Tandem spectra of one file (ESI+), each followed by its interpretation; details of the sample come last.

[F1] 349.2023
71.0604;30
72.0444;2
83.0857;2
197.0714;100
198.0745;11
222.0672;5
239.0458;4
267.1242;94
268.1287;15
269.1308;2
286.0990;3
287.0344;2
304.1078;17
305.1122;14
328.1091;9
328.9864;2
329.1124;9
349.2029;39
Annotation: Best ion formula, uncertain: C21H25N4O+. Confidence 0.63. RT 13.3 min.
Fragment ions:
  71.0604 C3H7N2+
  197.0714 C12H9N2O+
  222.0672 C13H8N3O+
  267.1242 C15H15N4O+ (C6H10 lost)
  349.2029 C21H25N4O+ (precursor)

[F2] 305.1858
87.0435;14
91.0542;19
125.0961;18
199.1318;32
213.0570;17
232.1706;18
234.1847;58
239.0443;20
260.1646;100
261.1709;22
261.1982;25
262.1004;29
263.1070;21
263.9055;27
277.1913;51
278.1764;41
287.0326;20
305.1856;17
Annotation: Best ion formula, uncertain: C17H25N2O3+. RT 13.4 min.

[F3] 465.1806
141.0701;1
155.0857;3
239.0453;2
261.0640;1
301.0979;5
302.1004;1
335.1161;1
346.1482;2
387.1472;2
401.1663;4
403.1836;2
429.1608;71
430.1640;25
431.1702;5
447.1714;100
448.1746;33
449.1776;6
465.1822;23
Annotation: C29H25N2O4+; most likely C29H24N2O4 as [M+H]+. No structure assigned. Confidence 0.77. RT 13.9 min.
Fragment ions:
  301.0979 C19H13N2O2+
  401.1663 C28H21N2O+ (CH2O2 + H2O lost)
  429.1608 C29H21N2O2+ (2 H2O lost)
  447.1714 C29H23N2O3+ (H2O lost)
  465.1822 C29H25N2O4+ (precursor)

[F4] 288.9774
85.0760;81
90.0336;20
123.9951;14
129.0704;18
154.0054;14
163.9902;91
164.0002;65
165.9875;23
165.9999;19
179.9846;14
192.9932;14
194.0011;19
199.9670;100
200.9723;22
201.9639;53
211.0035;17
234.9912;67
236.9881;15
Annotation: Small ions: 85.0760 C4H9N2+. RT 14.0 min.

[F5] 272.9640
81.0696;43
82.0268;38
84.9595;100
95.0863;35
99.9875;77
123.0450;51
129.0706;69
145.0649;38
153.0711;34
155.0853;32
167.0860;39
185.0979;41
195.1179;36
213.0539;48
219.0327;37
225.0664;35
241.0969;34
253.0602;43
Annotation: Unassigned. RT 13.9 min.

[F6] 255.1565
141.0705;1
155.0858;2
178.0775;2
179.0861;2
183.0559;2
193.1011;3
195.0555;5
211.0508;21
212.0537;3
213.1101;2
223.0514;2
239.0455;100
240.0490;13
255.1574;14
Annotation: Best ion formula, uncertain: C12H24NaO4+. A better scan would help confirm this. Much of the strong signal is not assigned to this ion. RT 13.4 min.

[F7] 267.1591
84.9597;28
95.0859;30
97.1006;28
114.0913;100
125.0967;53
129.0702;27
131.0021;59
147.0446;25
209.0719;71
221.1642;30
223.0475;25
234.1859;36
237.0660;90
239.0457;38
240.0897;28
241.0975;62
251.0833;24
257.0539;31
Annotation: Reads as calcium adduct ion (CaC9H27N2O4+). Confidence 0.52. RT 13.6 min.

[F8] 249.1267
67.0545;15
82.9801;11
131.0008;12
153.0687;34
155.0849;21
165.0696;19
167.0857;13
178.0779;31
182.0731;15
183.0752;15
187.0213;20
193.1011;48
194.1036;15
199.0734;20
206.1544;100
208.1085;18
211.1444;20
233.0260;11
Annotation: Small ions: 67.0545 C5H7+. RT 13.4 min.

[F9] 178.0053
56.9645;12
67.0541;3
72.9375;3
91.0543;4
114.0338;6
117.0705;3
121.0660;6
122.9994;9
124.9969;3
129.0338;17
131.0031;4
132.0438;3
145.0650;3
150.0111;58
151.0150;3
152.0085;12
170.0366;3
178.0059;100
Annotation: Best ion formula, uncertain: C9H5ClNO+. Confidence 0.63. RT 13.7 min.
Fragment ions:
  122.9994 C7H4Cl+ (C2HNO lost)
  129.0338 C9H5O+ (ClN lost)
  150.0111 C8H5ClN+ (CO lost)
  178.0059 C9H5ClNO+ (precursor)

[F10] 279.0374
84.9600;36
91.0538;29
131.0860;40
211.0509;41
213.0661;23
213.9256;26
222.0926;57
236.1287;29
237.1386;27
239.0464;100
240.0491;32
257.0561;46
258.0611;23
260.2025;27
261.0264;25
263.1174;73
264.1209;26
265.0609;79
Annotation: Ion formula C13H8N2NaO4+; adduct and structure open. This ion alone may not settle the call. Much of the strong signal is not assigned to this ion. RT 13.2 min.

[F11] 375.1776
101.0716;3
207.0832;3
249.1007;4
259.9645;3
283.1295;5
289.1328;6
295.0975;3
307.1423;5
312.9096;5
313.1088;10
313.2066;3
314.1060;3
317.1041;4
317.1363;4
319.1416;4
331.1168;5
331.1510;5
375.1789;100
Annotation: Small ions: 101.0716 C4H9N2O+. RT 13.0 min.

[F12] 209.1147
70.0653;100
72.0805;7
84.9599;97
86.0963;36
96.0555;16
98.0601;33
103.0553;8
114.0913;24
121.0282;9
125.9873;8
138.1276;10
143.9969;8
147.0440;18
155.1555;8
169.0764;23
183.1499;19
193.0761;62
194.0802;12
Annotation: Small ions: 114.0913 C6H12NO+, 96.0555 C4H6N3+, 86.0963 C5H12N+, 72.0805 C4H10N+, 70.0653 C4H8N+. RT 14.0 min.

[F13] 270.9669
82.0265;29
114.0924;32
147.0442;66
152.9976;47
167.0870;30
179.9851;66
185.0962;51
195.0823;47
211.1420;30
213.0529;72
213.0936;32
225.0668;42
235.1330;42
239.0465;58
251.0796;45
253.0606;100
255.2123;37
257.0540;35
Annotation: No confident match or formula. RT 13.9 min.

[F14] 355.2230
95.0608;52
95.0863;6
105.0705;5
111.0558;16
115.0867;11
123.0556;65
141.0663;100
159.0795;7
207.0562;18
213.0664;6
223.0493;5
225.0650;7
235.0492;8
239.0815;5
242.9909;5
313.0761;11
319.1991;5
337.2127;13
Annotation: Precursor loses H2O to 337.2127. Formula candidates: C18H31N2O5+ (score 0.52, explains 57%). Top candidate: [M+H]+ of C18H30N2O5. Under C18H31N2O5+: assigned ions: 337.2127 C18H29N2O4+, 141.0663 C6H9N2O2+, 123.0556 C6H7N2O+, 115.0867 C5H11N2O+, 111.0558 C5H7N2O+, 105.0705 C8H9+, 95.0863 C7H11+, 95.0608 C5H7N2+. RT 12.9 min.

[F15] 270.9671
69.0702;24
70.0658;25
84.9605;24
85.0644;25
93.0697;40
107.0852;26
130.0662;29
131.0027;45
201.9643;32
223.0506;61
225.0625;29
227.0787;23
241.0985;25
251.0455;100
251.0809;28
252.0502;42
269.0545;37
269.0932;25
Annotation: Small ions: 70.0658 C4H8N+, 69.0702 C5H9+. RT 12.8 min.

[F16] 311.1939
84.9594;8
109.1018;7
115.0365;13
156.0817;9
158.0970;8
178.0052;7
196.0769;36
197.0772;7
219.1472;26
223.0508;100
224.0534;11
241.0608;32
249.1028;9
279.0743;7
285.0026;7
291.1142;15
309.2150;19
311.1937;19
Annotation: Small ions: 109.1018 C8H13+. RT 13.8 min.

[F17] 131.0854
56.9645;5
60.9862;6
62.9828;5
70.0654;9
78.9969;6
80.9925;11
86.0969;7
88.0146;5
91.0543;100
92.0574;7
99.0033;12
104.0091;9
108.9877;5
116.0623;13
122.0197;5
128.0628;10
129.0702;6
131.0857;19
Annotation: Best ion formula, uncertain: C10H11+. The call may need more than this one scan. Confidence 0.84. RT 13.2 min.
Fragment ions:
  91.0543 C7H7+ (C3H4 lost)
  116.0623 C9H8+•
  131.0857 C10H11+ (precursor)

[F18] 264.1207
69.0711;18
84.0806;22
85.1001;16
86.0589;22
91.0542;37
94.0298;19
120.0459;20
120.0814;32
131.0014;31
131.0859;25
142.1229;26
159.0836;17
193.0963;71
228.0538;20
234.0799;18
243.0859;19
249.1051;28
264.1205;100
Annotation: Small ions: 142.1229 C8H16NO+, 120.0814 C8H10N+, 91.0542 C7H7+, 84.0806 C5H10N+. RT 12.8 min.

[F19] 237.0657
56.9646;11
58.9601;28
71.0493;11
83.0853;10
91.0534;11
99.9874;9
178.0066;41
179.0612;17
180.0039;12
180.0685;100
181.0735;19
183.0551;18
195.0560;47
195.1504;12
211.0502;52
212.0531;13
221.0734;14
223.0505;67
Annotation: Best ion formula, uncertain: C14H9N2O2+. Confidence 0.78. RT 13.7 min.
Fragment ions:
  179.0612 C12H7N2+ (C2H2O2 lost)
  180.0685 C12H8N2+•
  183.0551 C11H7N2O+ (C3H2O lost)
  195.0560 C12H7N2O+ (C2H2O lost)
  211.0502 C12H7N2O2+ (C2H2 lost)
  223.0505 C13H7N2O2+ (CH2 lost)

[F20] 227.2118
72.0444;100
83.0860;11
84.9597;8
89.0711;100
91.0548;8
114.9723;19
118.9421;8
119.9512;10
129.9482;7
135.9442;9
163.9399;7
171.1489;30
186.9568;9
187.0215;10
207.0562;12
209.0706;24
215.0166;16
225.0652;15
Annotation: C13H27N2O+; most likely C13H26N2O as [M+H]+. No structure assigned. Confidence 0.88. RT 13.3 min.
Fragment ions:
  72.0444 C3H6NO+
  83.0860 C6H11+
  89.0711 C3H9N2O+
  91.0548 C7H7+
  171.1489 C9H19N2O+ (C4H8 lost)

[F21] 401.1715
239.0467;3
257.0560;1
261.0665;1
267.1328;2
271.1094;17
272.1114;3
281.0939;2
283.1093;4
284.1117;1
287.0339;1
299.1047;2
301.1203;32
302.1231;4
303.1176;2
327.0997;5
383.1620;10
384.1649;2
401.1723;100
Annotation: Precursor loses H2O to 383.1620. Formula candidates: C16H30N2NaO6S+ (score 0.11, explains 83%). RT 13.4 min.

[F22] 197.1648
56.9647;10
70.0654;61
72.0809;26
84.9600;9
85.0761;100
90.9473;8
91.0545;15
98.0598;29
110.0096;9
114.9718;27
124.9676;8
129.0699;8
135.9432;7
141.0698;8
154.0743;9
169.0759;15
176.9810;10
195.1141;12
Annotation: Best ion formula, uncertain: C11H21N2O+. Confidence 0.77. RT 13.8 min.
Fragment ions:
  70.0654 C4H8N+
  72.0809 C4H10N+
  85.0761 C4H9N2+
  91.0545 C7H7+
  98.0598 C5H8NO+ (C6H13N lost)

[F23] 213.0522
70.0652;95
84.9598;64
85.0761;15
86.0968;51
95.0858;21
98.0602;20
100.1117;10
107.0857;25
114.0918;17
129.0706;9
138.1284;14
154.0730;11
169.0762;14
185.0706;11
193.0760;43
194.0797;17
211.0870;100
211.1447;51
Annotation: Small ions: 129.0706 C10H9+, 98.0602 C5H8NO+, 85.0761 C4H9N2+, 70.0652 C4H8N+. RT 13.9 min.

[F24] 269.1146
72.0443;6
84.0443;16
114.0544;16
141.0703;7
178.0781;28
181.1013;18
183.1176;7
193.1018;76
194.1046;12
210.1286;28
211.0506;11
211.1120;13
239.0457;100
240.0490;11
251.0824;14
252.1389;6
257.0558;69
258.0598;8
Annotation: Small ions: 141.0703 C11H9+, 84.0443 C4H6NO+, 72.0443 C3H6NO+. RT 13.2 min.

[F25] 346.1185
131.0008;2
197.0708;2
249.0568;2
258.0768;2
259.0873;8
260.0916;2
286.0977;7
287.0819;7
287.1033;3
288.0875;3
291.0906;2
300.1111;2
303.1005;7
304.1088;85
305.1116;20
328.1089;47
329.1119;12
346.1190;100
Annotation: C20H16N3O3+; most likely C20H15N3O3 as [M+H]+. No structure assigned. Confidence 0.83. RT 13.0 min.
Fragment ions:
  259.0873 C17H11N2O+ (C3H5NO2 lost)
  286.0977 C18H12N3O+ (C2H4O2 lost)
  287.0819 C18H11N2O2+ (C2H5NO lost)
  304.1088 C18H14N3O2+ (C2H2O lost)
  328.1089 C20H14N3O2+ (H2O lost)
  346.1190 C20H16N3O3+ (precursor)

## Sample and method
Source: Pseudomonas aurantiaca
Instrument: maXis
Preparation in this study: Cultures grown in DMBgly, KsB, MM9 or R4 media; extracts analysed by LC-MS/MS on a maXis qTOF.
This injection: medium: KsB; strain: PB-St2
Data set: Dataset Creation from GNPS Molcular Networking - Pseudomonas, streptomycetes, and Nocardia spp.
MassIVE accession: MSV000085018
